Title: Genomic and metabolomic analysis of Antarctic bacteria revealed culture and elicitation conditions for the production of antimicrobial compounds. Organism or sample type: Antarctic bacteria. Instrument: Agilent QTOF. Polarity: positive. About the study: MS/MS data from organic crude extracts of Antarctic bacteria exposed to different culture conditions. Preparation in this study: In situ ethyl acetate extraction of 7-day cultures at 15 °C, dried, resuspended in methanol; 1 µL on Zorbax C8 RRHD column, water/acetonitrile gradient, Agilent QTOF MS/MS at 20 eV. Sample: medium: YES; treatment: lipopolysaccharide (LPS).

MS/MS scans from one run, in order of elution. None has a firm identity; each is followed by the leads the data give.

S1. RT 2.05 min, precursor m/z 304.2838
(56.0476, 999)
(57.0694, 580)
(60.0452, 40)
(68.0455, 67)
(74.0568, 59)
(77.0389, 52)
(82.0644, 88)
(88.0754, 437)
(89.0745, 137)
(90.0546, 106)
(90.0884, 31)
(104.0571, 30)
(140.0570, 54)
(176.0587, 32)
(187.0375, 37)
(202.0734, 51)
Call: Tentative composition C17H38NO3+. A better scan would help confirm this.

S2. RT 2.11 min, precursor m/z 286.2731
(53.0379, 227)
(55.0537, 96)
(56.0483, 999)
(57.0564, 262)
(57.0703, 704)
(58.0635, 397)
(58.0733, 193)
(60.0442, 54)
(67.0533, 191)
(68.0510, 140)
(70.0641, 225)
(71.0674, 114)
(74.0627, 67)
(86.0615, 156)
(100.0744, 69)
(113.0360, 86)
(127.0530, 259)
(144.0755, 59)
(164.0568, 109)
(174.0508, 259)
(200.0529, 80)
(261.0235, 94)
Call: Tentative composition C17H36NO2+. Confidence 0.86.
Peak assignments: 53.0379 C4H5+; 55.0537 C4H7+; 56.0483 C3H6N+; 57.0703 C4H9+; 58.0635 C3H8N+; 60.0442 C2H6NO+; 67.0533 C5H7+; 70.0641 C4H8N+; 100.0744 C5H10NO+
Structure candidates for C17H35NO2 [M+H]+, most likely first: 11% 8-[heptyl(2-hydroxyethyl)amino]octanal, CCCCCCCN(CCO)CCCCCCCC=O; 89% not listed

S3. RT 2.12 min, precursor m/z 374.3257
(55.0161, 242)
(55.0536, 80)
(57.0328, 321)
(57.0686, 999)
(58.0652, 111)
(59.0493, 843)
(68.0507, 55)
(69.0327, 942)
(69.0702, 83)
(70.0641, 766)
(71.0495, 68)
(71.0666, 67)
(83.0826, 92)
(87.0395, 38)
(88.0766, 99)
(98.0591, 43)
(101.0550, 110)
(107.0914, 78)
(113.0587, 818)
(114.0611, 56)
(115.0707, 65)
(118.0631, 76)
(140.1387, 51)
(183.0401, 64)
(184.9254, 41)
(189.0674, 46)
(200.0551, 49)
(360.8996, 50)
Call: Tentative formulas, best first: C21H44NO4+ (80% of fragment height). Assuming C21H44NO4+: peaks explained: 113.0587 C6H9O2+, 71.0495 C4H7O+, 69.0702 C5H9+, 69.0327 C4H5O+, 59.0493 C3H7O+, 57.0686 C4H9+, 57.0328 C3H5O+, 55.0536 C4H7+, 55.0161 C3H3O+.

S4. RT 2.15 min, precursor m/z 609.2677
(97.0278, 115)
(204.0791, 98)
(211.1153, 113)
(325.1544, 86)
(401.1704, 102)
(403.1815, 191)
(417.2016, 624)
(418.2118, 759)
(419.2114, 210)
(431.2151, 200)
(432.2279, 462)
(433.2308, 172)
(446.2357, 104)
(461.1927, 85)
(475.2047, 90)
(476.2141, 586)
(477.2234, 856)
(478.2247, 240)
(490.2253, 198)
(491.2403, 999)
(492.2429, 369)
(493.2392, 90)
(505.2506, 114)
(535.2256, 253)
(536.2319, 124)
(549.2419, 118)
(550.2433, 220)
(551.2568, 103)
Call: Mass differences fit C5H8O4 to 477.2234.

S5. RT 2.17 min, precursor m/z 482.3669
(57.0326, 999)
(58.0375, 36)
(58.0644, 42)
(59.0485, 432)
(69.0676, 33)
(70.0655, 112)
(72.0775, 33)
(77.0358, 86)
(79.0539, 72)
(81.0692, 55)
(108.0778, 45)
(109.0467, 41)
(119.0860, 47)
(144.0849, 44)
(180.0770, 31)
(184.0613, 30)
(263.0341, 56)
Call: By mass alone: 70.0655 C4H8N+, 59.0485 C3H7O+, 57.0326 C3H5O+.

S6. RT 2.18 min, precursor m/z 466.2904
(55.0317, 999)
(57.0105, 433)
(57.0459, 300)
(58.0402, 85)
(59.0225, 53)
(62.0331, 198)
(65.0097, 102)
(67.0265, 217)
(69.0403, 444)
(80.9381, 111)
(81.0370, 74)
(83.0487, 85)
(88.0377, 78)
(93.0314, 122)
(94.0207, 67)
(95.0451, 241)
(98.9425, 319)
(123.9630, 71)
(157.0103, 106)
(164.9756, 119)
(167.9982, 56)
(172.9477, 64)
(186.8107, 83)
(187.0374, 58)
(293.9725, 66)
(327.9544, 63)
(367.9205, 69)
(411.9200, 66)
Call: Tentative composition C22H45NO7P+. A better scan would help confirm this. Some main peaks are unassigned, so the spectrum may be mixed.

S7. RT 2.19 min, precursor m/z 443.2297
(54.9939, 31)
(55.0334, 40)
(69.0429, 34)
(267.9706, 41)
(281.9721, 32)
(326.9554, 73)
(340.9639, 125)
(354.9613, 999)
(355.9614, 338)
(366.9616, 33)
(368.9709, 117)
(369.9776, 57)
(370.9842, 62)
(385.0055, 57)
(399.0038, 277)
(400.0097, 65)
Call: Composition C28H31N2O3+; not identified further. A better scan would help confirm this. Some main peaks are unassigned, so the spectrum may be mixed.

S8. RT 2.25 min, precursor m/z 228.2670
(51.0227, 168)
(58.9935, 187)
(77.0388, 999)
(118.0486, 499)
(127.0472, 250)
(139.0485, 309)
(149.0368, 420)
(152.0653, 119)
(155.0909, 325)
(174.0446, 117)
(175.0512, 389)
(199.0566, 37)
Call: Tentative composition C15H34N+. A better scan would help confirm this. Some main peaks are unassigned, so the spectrum may be mixed.

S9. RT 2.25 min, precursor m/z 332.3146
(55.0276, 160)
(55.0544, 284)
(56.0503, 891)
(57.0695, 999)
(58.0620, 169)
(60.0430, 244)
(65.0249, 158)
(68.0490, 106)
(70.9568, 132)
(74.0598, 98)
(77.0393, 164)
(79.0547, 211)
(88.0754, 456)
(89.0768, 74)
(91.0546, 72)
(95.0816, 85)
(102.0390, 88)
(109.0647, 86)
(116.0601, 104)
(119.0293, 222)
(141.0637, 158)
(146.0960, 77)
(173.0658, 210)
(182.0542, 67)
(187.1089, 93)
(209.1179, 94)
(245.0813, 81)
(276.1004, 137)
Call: Tentative composition C19H42NO3+. Confidence 0.60.
Peak assignments: 55.0544 C4H7+; 56.0503 C3H6N+; 57.0695 C4H9+; 60.0430 C2H6NO+; 68.0490 C4H6N+; 74.0598 C3H8NO+; 77.0393 C6H5+; 79.0547 C6H7+; 88.0754 C4H10NO+; 91.0546 C7H7+; 109.0647 C7H9O+

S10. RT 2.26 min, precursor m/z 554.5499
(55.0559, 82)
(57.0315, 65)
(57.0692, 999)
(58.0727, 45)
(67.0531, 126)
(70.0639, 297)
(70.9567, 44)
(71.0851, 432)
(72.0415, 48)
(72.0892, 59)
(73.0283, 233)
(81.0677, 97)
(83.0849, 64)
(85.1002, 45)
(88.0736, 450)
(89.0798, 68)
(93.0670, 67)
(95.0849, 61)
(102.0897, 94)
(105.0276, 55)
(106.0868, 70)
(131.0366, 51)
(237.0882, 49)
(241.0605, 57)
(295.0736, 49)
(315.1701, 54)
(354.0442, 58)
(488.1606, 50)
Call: Tentative composition C35H72NO3+. Confidence 0.88.
Peak assignments: 57.0692 C4H9+; 67.0531 C5H7+; 71.0851 C5H11+; 73.0283 C3H5O2+; 83.0849 C6H11+; 85.1002 C6H13+; 95.0849 C7H11+

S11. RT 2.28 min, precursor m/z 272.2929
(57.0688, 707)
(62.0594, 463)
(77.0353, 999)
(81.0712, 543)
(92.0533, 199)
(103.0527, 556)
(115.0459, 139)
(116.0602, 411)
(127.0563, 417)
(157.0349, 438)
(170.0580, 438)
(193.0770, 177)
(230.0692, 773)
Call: Tentative composition C17H38NO+. A better scan would help confirm this. Some main peaks are unassigned, so the spectrum may be mixed.

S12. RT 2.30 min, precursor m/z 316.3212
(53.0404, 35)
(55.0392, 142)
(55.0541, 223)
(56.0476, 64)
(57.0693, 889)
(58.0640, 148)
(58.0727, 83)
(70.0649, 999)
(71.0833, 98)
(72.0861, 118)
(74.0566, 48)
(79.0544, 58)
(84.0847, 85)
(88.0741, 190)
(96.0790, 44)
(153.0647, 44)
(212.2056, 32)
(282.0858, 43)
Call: [M+H]+ of C19H41NO2; a weak lead is 2-[2-hydroxyethyl(pentadecyl)amino]ethanol, CCCCCCCCCCCCCCCN(CCO)CCO or something close to it. Confidence 0.54.
Peak assignments: 55.0541 C4H7+; 57.0693 C4H9+; 58.0640 C3H8N+; 70.0649 C4H8N+; 79.0544 C6H7+; 88.0741 C4H10NO+; 96.0790 C6H10N+
Structure candidates for C19H41NO2 [M+H]+, most likely first: 54% 2-[2-hydroxyethyl(pentadecyl)amino]ethanol, CCCCCCCCCCCCCCCN(CCO)CCO; 46% not listed

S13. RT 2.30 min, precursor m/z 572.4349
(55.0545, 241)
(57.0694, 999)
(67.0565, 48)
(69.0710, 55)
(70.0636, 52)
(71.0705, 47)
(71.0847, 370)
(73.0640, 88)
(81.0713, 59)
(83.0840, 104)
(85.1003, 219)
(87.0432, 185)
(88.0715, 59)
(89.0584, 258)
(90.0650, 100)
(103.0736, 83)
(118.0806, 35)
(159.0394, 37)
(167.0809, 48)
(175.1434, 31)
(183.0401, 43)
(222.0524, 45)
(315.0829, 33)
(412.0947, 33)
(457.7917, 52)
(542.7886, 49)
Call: [M+NH4]+ of C28H58O10; a weak lead is CCCCCCCCCCOCCOCCOCCOCCOCCOCCOCCOCCOCCO or something close to it. Confidence 0.55.
Peak assignments: 55.0545 C4H7+; 57.0694 C4H9+; 69.0710 C5H9+; 71.0847 C5H11+; 73.0640 C4H9O+; 83.0840 C6H11+; 85.1003 C6H13+; 87.0432 C4H7O2+; 89.0584 C4H9O2+; 103.0736 C5H11O2+
Structure candidates for C28H58O10 [M+NH4]+, most likely first: 55% CCCCCCCCCCOCCOCCOCCOCCOCCOCCOCCOCCOCCO; 45% not listed

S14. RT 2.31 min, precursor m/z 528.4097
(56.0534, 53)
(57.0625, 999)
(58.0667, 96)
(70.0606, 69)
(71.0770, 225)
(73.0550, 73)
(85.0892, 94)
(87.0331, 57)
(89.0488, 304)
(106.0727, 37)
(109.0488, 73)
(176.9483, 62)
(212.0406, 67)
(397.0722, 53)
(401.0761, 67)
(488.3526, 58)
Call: Tentative composition C26H58NO9+. A better scan would help confirm this. Some main peaks are unassigned, so the spectrum may be mixed.

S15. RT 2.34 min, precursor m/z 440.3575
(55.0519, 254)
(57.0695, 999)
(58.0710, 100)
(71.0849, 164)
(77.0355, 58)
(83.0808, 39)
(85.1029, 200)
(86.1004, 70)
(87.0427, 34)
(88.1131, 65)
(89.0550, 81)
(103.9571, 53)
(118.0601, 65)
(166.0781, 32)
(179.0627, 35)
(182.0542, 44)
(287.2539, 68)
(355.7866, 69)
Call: [M+NH4]+ of C22H46O7; a weak lead is CCCCCCCCCCOCCOCCOCCOCCOCCOCCO or something close to it. A better scan would help confirm this. Confidence 0.65.
Peak assignments: 57.0695 C4H9+; 71.0849 C5H11+
Structure candidates for C22H46O7 [M+NH4]+, most likely first: 65% CCCCCCCCCCOCCOCCOCCOCCOCCOCCO; 35% not listed

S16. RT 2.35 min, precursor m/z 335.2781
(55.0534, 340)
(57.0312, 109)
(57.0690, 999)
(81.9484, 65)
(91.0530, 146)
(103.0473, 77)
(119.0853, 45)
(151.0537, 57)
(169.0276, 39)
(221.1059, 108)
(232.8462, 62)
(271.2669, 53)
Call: Ion C18H39O5+, likely [M+H]+ of C18H38O5; structure open. A better scan would help confirm this. Confidence 0.92.
Peak assignments: 55.0534 C4H7+; 57.0690 C4H9+; 91.0530 C7H7+; 119.0853 C9H11+
Structure candidates for C18H38O5 [M+H]+, most likely first: 42% 2-[2-[2-(2-decoxyethoxy)ethoxy]ethoxy]ethanol, CCCCCCCCCCOCCOCCOCCOCCO; 5% 2-[2-[2-[2-(3-methylnonoxy)ethoxy]ethoxy]ethoxy]ethanol, CCCCCCC(C)CCOCCOCCOCCOCCO; 53% not listed

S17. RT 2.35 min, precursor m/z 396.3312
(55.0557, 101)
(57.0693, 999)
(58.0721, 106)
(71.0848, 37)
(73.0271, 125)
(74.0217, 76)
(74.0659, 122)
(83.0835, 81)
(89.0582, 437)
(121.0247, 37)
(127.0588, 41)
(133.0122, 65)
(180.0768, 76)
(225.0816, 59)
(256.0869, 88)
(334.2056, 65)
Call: Ion C20H46NO6+, likely [M+NH4]+ of C20H42O6; structure open. A better scan would help confirm this. Confidence 0.71.
Peak assignments: 57.0693 C4H9+; 73.0271 C3H5O2+; 89.0582 C4H9O2+
Structure candidates for C20H42O6 [M+NH4]+, most likely first: 27% 2-[2-[2-[2-(2-decoxyethoxy)ethoxy]ethoxy]ethoxy]ethanol, CCCCCCCCCCOCCOCCOCCOCCOCCO; 6% 2-[2-[12-[2-(2-hydroxyethoxy)ethoxy]dodecoxy]ethoxy]ethanol, OCCOCCOCCCCCCCCCCCCOCCOCCO; 67% not listed

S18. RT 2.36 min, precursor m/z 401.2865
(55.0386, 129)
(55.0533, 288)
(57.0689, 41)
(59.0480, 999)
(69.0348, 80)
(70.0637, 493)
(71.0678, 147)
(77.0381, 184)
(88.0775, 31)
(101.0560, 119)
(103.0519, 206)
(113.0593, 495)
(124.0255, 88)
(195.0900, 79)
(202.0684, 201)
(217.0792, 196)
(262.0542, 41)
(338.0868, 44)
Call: By mass alone: 70.0637 C4H8N+, 69.0348 C4H5O+, 59.0480 C3H7O+, 55.0533 C4H7+. Commonly read as 70.0637 (proline immonium), though other structures fit.

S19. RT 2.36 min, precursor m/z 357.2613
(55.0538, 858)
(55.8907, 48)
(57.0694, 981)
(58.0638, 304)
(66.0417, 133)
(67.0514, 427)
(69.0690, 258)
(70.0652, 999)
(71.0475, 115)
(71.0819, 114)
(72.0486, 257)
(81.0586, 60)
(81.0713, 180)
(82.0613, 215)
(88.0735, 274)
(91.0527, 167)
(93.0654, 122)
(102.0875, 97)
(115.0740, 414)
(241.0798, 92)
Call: By mass alone: 70.0652 C4H8N+, 69.0690 C5H9+, 58.0638 C3H8N+, 57.0694 C4H9+, 55.0538 C4H7+. Commonly read as 70.0652 (proline immonium), though other structures fit.
